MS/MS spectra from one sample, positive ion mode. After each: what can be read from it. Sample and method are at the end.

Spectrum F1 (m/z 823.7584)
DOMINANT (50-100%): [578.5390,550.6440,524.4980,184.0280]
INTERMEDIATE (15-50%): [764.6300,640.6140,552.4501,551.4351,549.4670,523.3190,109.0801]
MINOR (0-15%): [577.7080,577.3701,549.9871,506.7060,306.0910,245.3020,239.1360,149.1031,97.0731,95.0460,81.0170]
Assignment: Ion formula probably C51H100NO6+. The selected precursor is its M+1 isotope peak. RT 44.5 min.

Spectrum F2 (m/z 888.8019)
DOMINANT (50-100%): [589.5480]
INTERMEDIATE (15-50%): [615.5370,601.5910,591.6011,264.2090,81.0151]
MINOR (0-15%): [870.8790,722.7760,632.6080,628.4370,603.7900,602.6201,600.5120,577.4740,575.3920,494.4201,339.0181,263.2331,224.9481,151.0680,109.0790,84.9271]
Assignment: Ion formula probably C56H106NO6+. RT 44.5 min.

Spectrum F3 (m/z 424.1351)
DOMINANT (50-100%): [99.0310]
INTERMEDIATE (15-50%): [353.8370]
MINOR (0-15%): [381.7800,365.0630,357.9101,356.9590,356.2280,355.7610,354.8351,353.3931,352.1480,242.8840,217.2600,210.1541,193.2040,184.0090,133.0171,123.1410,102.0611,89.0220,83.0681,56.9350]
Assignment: Tentative formulas, best first: C18H22N3O9+ (score 0.09, explains 34%). RT 44.5 min.

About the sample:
Sample origin: Homo sapiens
Instrument: Orbitrap Eclipse
Preparation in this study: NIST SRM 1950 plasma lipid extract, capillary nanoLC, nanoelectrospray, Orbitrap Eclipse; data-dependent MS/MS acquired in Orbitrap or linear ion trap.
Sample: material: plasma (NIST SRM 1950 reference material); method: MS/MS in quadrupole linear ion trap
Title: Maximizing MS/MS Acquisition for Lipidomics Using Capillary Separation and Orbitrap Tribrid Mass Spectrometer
Keywords: lipidomics, nanoLC, tribrid instrument
